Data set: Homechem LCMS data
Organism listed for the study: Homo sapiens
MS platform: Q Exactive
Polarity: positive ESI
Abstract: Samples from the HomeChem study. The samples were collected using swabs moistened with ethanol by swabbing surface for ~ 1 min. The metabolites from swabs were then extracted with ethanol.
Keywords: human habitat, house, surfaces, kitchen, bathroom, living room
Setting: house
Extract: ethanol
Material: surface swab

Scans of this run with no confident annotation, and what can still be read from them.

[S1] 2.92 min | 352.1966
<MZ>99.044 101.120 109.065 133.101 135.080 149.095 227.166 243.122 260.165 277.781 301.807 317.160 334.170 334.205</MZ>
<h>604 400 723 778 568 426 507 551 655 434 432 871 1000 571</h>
<ion>"C5H7O2+" "" "C7H9O+" "C10H13+" "" "C10H13O+" "" "C12H19O5+" "" "" "" "C15H25O7+" "" ""</ion>
-> Ion formula C15H30NO8+; adduct and structure open. A better scan would help confirm this.

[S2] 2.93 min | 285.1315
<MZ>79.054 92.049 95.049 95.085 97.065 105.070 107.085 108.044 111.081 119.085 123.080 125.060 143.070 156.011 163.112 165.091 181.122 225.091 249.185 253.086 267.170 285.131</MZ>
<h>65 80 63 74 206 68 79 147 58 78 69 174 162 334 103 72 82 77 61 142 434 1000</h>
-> Low-mass fragments fit 163.112 C11H15O+, 143.070 C7H11O3+, 125.060 C7H9O2+, 119.085 C9H11+, 111.081 C7H11O+, 108.044 C6H6NO+, 107.085 C8H11+, 105.070 C8H9+, 97.065 C6H9O+, 95.085 C7H11+, 95.049 C6H7O+, 92.049 C6H6N+, 79.054 C6H7+. Formula: undetermined. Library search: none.

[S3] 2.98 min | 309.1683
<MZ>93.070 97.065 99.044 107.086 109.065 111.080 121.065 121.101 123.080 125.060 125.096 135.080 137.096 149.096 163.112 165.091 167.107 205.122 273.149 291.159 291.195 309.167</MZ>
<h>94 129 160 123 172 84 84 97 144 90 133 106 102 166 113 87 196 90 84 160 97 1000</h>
<ion>"C7H9+" "C6H9O+" "C5H7O2+" "C8H11+" "C7H9O+" "C7H11O+" "C8H9O+" "" "" "C7H9O2+" "" "" "C9H13O+" "C10H13O+" "C11H15O+" "C10H13O2+" "C10H15O2+" "C13H17O2+" "" "" "" "C15H26NaO5+ (precursor)"</ion>
-> Tentative composition C15H26NaO5+.

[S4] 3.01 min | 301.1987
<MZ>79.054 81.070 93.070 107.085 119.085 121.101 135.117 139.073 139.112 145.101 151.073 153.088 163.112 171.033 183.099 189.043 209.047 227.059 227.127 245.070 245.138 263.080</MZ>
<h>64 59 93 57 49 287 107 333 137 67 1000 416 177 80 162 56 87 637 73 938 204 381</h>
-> Low-mass fragments fit 145.101 C11H13+, 135.117 C10H15+, 107.085 C8H11+, 93.070 C7H9+, 81.070 C6H9+, 79.054 C6H7+. Formula: undetermined. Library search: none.

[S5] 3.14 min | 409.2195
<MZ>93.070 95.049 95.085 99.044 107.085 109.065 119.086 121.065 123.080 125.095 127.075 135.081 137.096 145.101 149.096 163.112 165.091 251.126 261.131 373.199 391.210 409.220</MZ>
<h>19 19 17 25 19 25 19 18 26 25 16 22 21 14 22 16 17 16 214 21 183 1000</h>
<ion>"C7H9+" "C6H7O+" "C7H11+" "C5H7O2+" "C8H11+" "C7H9O+" "C9H11+" "C8H9O+" "" "" "C7H11O2+" "" "C9H13O+" "C11H13+" "C10H13O+" "C11H15O+" "C10H13O2+" "C12H20NaO4+" "C10H22NaO6+" "" "C20H32NaO6+" "C20H34NaO7+ (precursor)"</ion>
-> Tentative composition C20H34NaO7+.

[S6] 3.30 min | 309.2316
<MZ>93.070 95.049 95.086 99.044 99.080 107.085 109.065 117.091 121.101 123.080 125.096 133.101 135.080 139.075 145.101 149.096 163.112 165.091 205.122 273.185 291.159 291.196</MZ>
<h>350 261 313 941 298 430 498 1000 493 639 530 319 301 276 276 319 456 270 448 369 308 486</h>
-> Low-mass fragments fit 145.101 C11H13+, 133.101 C10H13+, 117.091 C6H13O2+, 109.065 C7H9O+, 107.085 C8H11+, 99.080 C6H11O+, 99.044 C5H7O2+, 95.086 C7H11+, 95.049 C6H7O+, 93.070 C7H9+. Formula: undetermined. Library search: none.

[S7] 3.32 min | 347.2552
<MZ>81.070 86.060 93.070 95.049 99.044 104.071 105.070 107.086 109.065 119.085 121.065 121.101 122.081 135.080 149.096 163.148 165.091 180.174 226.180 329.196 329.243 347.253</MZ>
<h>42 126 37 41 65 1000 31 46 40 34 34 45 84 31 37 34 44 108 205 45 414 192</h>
<ion>"C6H9+" "C4H8NO+" "" "C6H7O+" "C5H7O2+" "C4H10NO2+" "" "C8H11+" "C7H9O+" "" "" "" "C4H12NO3+" "" "" "" "C10H13O2+" "C12H22N+" "C13H24NO2+" "" "C17H33N2O4+" "C17H35N2O5+ (precursor)"</ion>
-> Tentative composition C17H35N2O5+.

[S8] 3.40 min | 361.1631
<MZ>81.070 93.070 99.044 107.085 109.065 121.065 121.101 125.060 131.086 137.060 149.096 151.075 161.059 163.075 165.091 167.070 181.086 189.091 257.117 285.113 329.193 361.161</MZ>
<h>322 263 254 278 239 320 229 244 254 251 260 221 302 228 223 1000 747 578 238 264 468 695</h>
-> The ion at 181.086 would be the monomer if this is a proton-bound dimer. Low-mass fragments fit 149.096 C10H13O+, 137.060 C8H9O2+, 131.086 C10H11+, 125.060 C7H9O2+, 121.065 C8H9O+, 109.065 C7H9O+, 107.085 C8H11+, 99.044 C5H7O2+, 93.070 C7H9+, 81.070 C6H9+. Formula candidates: C20H25O6+ 0.34. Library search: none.
